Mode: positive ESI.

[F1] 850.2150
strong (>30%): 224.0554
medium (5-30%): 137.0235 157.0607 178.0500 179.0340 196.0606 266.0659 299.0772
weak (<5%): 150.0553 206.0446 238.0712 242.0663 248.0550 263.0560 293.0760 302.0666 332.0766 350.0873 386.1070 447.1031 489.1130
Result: Tentatively O=C(NC(COC(=O)C(COC(=O)C(CO)NC(=O)c1cccc(O)c1O)NC(=O)c1cccc(O)c1O)C(=O)O)c1cc(C2OC(CO)C(O)C(O)C2O)cc(O)c1O or a related isomer (C36H39N3O21, [M+H]+). Eluted at 322 s.
Candidates for C36H39N3O21 [M+H]+, with the chance of each: O=C(NC(COC(=O)C(COC(=O)C(CO)NC(=O)c1cccc(O)c1O)NC(=O)c1cccc(O)c1O)C(=O)O)c1cc(C2OC(CO)C(O)C(O)C2O)cc(O)c1O (0.18); something else (0.82)
Peak assignments: 137.0235: C7H5O3+; 157.0607: C6H9N2O3+; 178.0500: C9H8NO3+; 179.0340: C9H7O4+; 196.0606: C9H10NO4+; 206.0446: C10H8NO4+; 224.0554: C10H10NO5+; 248.0550: C12H10NO5+; 266.0659: C12H12NO6+; 299.0772: C13H15O8+; 332.0766: C16H14NO7+

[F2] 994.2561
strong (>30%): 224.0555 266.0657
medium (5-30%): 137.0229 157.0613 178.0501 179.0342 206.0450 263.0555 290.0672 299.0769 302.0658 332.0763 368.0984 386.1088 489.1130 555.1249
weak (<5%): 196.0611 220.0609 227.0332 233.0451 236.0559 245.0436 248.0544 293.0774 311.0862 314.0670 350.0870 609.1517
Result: Tentatively diglucosyl-enterobactin, O=C(NC1COC(=O)C(NC(=O)c2cc(C3OC(CO)C(O)C(O)C3O)cc(O)c2O)COC(=O)C(NC(=O)c2cc(C3OC(CO)C(O)C(O)C3O)cc(O)c2O)COC1=O)c1cccc(O)c1O or a related isomer (C42H47N3O25, [M+H]+). Eluted at 307 s.
Candidates for C42H47N3O25 [M+H]+, with the chance of each: diglucosyl-enterobactin, O=C(NC1COC(=O)C(NC(=O)c2cc(C3OC(CO)C(O)C(O)C3O)cc(O)c2O)COC(=O)C(NC(=O)c2cc(C3OC(CO)C(O)C(O)C3O)cc(O)c2O)COC1=O)c1cccc(O)c1O (0.21); something else (0.79)
Peak assignments: 137.0229: C7H5O3+; 157.0613: C6H9N2O3+; 178.0501: C9H8NO3+; 179.0342: C9H7O4+; 206.0450: C10H8NO4+; 224.0555: C10H10NO5+; 263.0555: C13H11O6+; 266.0657: C12H12NO6+; 290.0672: C14H12NO6+; 299.0769: C13H15O8+; 302.0658: C15H12NO6+; 314.0670: C16H12NO6+; 332.0763: C16H14NO7+; 368.0984: C16H18NO9+; 386.1088: C16H20NO10+; 555.1249: C26H23N2O12+

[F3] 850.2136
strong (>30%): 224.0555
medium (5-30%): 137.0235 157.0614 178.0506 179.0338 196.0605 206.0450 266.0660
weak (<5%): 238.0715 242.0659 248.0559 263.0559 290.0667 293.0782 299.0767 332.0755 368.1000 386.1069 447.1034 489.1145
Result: Tentatively O=C(NC(COC(=O)C(COC(=O)C(CO)NC(=O)c1cccc(O)c1O)NC(=O)c1cccc(O)c1O)C(=O)O)c1cc(C2OC(CO)C(O)C(O)C2O)cc(O)c1O or a related isomer (C36H39N3O21, [M+H]+). Likely class: Peptidomimetics. Eluted at 321 s.
Candidates for C36H39N3O21 [M+H]+, with the chance of each: O=C(NC(COC(=O)C(COC(=O)C(CO)NC(=O)c1cccc(O)c1O)NC(=O)c1cccc(O)c1O)C(=O)O)c1cc(C2OC(CO)C(O)C(O)C2O)cc(O)c1O (0.18); something else (0.82)
Peak assignments: 137.0235: C7H5O3+; 157.0614: C6H9N2O3+; 178.0506: C9H8NO3+; 179.0338: C9H7O4+; 196.0605: C9H10NO4+; 206.0450: C10H8NO4+; 224.0555: C10H10NO5+; 266.0660: C12H12NO6+; 299.0767: C13H15O8+; 332.0755: C16H14NO7+

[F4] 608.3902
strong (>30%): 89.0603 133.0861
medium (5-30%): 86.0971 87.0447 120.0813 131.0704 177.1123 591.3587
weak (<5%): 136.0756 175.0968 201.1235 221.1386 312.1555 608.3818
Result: Small ions: 120.0813 C8H10N+, 89.0603 C4H9O2+, 87.0447 C4H7O2+, 86.0971 C5H12N+. Ranked ion formulas (unconfirmed): C32H54N3O8+ (94% of fragment height). Eluted at 309 s.

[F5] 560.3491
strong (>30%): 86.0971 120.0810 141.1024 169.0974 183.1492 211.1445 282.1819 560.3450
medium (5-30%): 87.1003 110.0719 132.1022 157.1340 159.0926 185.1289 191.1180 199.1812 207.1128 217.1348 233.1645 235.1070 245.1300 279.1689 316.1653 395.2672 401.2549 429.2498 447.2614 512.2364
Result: Small ions: 157.1340 C8H17N2O+, 120.0810 C8H10N+, 86.0971 C5H12N+. Eluted at 326 s.

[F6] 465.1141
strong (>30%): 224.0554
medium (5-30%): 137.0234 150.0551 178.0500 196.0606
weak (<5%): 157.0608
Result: Tentatively 2,3-dihydroxy-N-benzoylserine dimer, O=C(NC(COC(=O)C(CO)NC(=O)c1cccc(O)c1O)C(=O)O)c1cccc(O)c1O (C20H20N2O11, [M+H]+). Eluted at 329 s.
Candidates for C20H20N2O11 [M+H]+, with the chance of each: 2,3-dihydroxy-N-benzoylserine dimer, O=C(NC(COC(=O)C(CO)NC(=O)c1cccc(O)c1O)C(=O)O)c1cccc(O)c1O (0.58); something else (0.42)
Peak assignments: 137.0234: C7H5O3+; 150.0551: C8H8NO2+; 178.0500: C9H8NO3+; 196.0606: C9H10NO4+; 224.0554: C10H10NO5+

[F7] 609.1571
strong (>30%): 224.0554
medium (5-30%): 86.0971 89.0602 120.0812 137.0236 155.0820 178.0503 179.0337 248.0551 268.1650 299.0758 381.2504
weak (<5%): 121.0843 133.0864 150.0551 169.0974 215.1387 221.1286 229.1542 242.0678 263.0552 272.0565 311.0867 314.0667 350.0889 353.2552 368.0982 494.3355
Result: Likely formula C26H28N2O15 ([M+H]+, ion C26H29N2O15+). Eluted at 313 s.
Candidates, with the chance of each: O=C(NC1COC(=O)C(NC(=O)c2cc(C3OC(CO)C(O)C(O)C3O)cc(O)c2O)COC1=O)c1cccc(O)c1O as [M+H]+ (in silico) (0.09); O=C(NC(COC(=O)C(CO)NC(=O)c1cc(C2OC(CO)C(O)C(O)C2O)cc(O)c1O)C(=O)O)c1cccc(O)c1O as [M+H-H2O]+ (0.08); O=C(NC(COC(=O)C(CO)NC(=O)c1cccc(O)c1O)C(=O)O)c1cc(C2OC(CO)C(O)C(O)C2O)cc(O)c1O as [M+H-H2O]+ (0.04); something else (0.79)
Peak assignments: 86.0971: C5H12N+; 89.0602: C4H9O2+; 120.0812: C8H10N+; 137.0236: C7H5O3+; 155.0820: C7H11N2O2+; 178.0503: C9H8NO3+; 179.0337: C9H7O4+; 224.0554: C10H10NO5+; 242.0678: C10H12NO6+; 248.0551: C12H10NO5+; 299.0758: C13H15O8+; 368.0982: C16H18NO9+

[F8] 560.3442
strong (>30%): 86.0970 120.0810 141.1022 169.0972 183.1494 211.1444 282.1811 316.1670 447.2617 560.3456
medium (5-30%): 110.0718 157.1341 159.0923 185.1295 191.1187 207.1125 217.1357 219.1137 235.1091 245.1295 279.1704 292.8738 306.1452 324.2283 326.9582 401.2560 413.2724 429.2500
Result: Likely formula C29H45N5O6 ([M+H]+, ion C29H46N5O6+). Likely class: Polypeptides. Eluted at 326 s.
Peak assignments: 86.0970: C5H12N+; 110.0718: C5H8N3+; 120.0810: C8H10N+; 141.1022: C7H13N2O+; 157.1341: C8H17N2O+; 159.0923: C10H11N2+; 169.0972: C8H13N2O2+; 183.1494: C10H19N2O+; 185.1295: C9H17N2O2+; 191.1187: C11H15N2O+; 207.1125: C11H15N2O2+; 211.1444: C11H19N2O2+; 219.1137: C12H15N2O2+; 235.1091: C12H15N2O3+; 245.1295: C14H17N2O2+; 279.1704: C15H23N2O3+; 282.1811: C14H24N3O3+; 306.1452: C15H20N3O4+; 316.1670: C17H22N3O3+; 324.2283: C17H30N3O3+; 401.2560: C22H33N4O3+; 413.2724: C27H33N4+; 429.2500: C23H33N4O4+; 447.2617: C23H35N4O5+; 560.3456: C29H46N5O6+ precursor

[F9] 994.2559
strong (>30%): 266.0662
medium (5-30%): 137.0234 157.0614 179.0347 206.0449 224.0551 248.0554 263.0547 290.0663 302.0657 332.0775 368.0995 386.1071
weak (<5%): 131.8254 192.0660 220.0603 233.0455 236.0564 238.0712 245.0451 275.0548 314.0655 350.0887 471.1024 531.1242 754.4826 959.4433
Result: Tentatively diglucosyl-enterobactin, O=C(NC1COC(=O)C(NC(=O)c2cc(C3OC(CO)C(O)C(O)C3O)cc(O)c2O)COC(=O)C(NC(=O)c2cc(C3OC(CO)C(O)C(O)C3O)cc(O)c2O)COC1=O)c1cccc(O)c1O or a related isomer (C42H47N3O25, [M+H]+). Eluted at 314 s.
Candidates for C42H47N3O25 [M+H]+, with the chance of each: diglucosyl-enterobactin, O=C(NC1COC(=O)C(NC(=O)c2cc(C3OC(CO)C(O)C(O)C3O)cc(O)c2O)COC(=O)C(NC(=O)c2cc(C3OC(CO)C(O)C(O)C3O)cc(O)c2O)COC1=O)c1cccc(O)c1O (0.13); something else (0.87)
Peak assignments: 137.0234: C7H5O3+; 157.0614: C6H9N2O3+; 179.0347: C9H7O4+; 206.0449: C10H8NO4+; 220.0603: C11H10NO4+; 224.0551: C10H10NO5+; 233.0455: C12H9O5+; 245.0451: C13H9O5+; 248.0554: C12H10NO5+; 263.0547: C13H11O6+; 266.0662: C12H12NO6+; 290.0663: C14H12NO6+; 302.0657: C15H12NO6+; 314.0655: C16H12NO6+; 332.0775: C16H14NO7+; 350.0887: C16H16NO8+; 368.0995: C16H18NO9+

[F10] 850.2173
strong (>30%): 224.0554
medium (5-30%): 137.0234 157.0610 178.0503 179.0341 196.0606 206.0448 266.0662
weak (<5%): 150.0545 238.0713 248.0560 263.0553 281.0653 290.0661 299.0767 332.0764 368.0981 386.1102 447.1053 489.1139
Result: Tentatively O=C(NC(COC(=O)C(COC(=O)C(CO)NC(=O)c1cccc(O)c1O)NC(=O)c1cccc(O)c1O)C(=O)O)c1cc(C2OC(CO)C(O)C(O)C2O)cc(O)c1O or a related isomer (C36H39N3O21, [M+H]+). Likely class: Peptidomimetics. Eluted at 321 s.
Candidates for C36H39N3O21 [M+H]+, with the chance of each: O=C(NC(COC(=O)C(COC(=O)C(CO)NC(=O)c1cccc(O)c1O)NC(=O)c1cccc(O)c1O)C(=O)O)c1cc(C2OC(CO)C(O)C(O)C2O)cc(O)c1O (0.18); something else (0.82)
Peak assignments: 137.0234: C7H5O3+; 157.0610: C6H9N2O3+; 178.0503: C9H8NO3+; 179.0341: C9H7O4+; 196.0606: C9H10NO4+; 206.0448: C10H8NO4+; 224.0554: C10H10NO5+; 266.0662: C12H12NO6+; 299.0767: C13H15O8+; 447.1053: C20H19N2O10+; 489.1139: C22H21N2O11+

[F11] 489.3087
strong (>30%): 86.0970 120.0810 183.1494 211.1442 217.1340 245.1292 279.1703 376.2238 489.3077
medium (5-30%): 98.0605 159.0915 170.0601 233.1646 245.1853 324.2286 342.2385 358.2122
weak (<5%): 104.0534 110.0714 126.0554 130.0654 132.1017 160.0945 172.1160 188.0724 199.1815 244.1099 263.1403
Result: Likely formula C26H40N4O5 ([M+H]+, ion C26H41N4O5+). This scan alone may not settle the call. Eluted at 329 s.
Peak assignments: 86.0970: C5H12N+; 98.0605: C5H8NO+; 110.0714: C5H8N3+; 120.0810: C8H10N+; 126.0554: C6H8NO2+; 132.1017: C6H14NO2+; 159.0915: C10H11N2+; 170.0601: C11H8NO+; 183.1494: C10H19N2O+; 211.1442: C11H19N2O2+; 217.1340: C13H17N2O+; 233.1646: C14H21N2O+; 245.1292: C14H17N2O2+; 245.1853: C12H25N2O3+; 263.1403: C14H19N2O3+; 279.1703: C15H23N2O3+; 324.2286: C17H30N3O3+; 342.2385: C17H32N3O4+; 358.2122: C20H28N3O3+; 376.2238: C20H30N3O4+; 489.3077: C26H41N4O5+ precursor

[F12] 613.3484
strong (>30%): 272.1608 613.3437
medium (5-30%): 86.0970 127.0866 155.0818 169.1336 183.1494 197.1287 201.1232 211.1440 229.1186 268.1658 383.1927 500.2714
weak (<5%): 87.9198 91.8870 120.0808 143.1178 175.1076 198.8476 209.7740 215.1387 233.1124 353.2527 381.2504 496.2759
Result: Small ions: 120.0808 C8H10N+, 86.0970 C5H12N+. Eluted at 308 s.

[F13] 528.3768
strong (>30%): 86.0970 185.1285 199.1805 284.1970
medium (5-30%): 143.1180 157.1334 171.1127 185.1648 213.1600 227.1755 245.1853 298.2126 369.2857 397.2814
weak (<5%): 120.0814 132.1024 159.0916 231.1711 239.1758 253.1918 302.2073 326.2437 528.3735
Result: Tentatively CC(C)CC(N)C(=O)NC(C(=O)NC(C)C(=O)NC(CC(C)C)C(=O)NC(CC(C)C)C(=O)O)C(C)C or a related isomer (C26H49N5O6, [M+H]+). Eluted at 325 s.
Peak assignments: 86.0970: C5H12N+; 132.1024: C6H14NO2+; 143.1180: C7H15N2O+; 157.1334: C8H17N2O+; 171.1127: C8H15N2O2+; 185.1285: C9H17N2O2+; 185.1648: C10H21N2O+; 199.1805: C11H23N2O+; 213.1600: C11H21N2O2+; 227.1755: C12H23N2O2+; 231.1711: C11H23N2O3+; 253.1918: C14H25N2O2+; 284.1970: C14H26N3O3+; 298.2126: C15H28N3O3+; 369.2857: C19H37N4O3+; 397.2814: C20H37N4O4+; 528.3735: C26H50N5O6+ precursor

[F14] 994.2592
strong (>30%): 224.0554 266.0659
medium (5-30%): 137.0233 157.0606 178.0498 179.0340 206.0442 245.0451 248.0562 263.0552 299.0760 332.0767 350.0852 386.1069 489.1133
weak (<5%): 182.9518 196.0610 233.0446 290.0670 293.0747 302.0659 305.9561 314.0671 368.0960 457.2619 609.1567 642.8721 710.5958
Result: Tentatively diglucosyl-enterobactin, O=C(NC1COC(=O)C(NC(=O)c2cc(C3OC(CO)C(O)C(O)C3O)cc(O)c2O)COC(=O)C(NC(=O)c2cc(C3OC(CO)C(O)C(O)C3O)cc(O)c2O)COC1=O)c1cccc(O)c1O or a related isomer (C42H47N3O25, [M+H]+). Eluted at 305 s.
Candidates for C42H47N3O25 [M+H]+, with the chance of each: diglucosyl-enterobactin, O=C(NC1COC(=O)C(NC(=O)c2cc(C3OC(CO)C(O)C(O)C3O)cc(O)c2O)COC(=O)C(NC(=O)c2cc(C3OC(CO)C(O)C(O)C3O)cc(O)c2O)COC1=O)c1cccc(O)c1O (0.21); something else (0.79)
Peak assignments: 137.0233: C7H5O3+; 157.0606: C6H9N2O3+; 178.0498: C9H8NO3+; 179.0340: C9H7O4+; 206.0442: C10H8NO4+; 224.0554: C10H10NO5+; 233.0446: C12H9O5+; 245.0451: C13H9O5+; 248.0562: C12H10NO5+; 263.0552: C13H11O6+; 266.0659: C12H12NO6+; 290.0670: C14H12NO6+; 299.0760: C13H15O8+; 302.0659: C15H12NO6+; 314.0671: C16H12NO6+; 332.0767: C16H14NO7+; 609.1567: C26H29N2O15+

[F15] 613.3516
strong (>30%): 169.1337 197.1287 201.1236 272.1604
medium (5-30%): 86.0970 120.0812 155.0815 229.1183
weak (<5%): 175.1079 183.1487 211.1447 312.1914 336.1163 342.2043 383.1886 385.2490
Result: Likely formula C28H48N6O9 ([M+H]+, ion C28H49N6O9+). This scan alone may not settle the call. Eluted at 311 s.
Peak assignments: 86.0970: C5H12N+; 120.0812: C8H10N+; 155.0815: C7H11N2O2+; 169.1337: C9H17N2O+; 175.1079: C7H15N2O3+; 197.1287: C10H17N2O2+; 201.1236: C9H17N2O3+; 229.1183: C10H17N2O4+; 272.1604: C12H22N3O4+; 385.2490: C23H33N2O3+

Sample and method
Organism or sample type: Escherichia coli
Acquired on: Q Exactive
Method: chelomics
Strain: Nissle
Treatment: domoic acid
Material: culture extract
Data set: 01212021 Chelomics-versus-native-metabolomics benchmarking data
Keywords: siderophore, benchmarking, metal-binding, domoic acid
Repository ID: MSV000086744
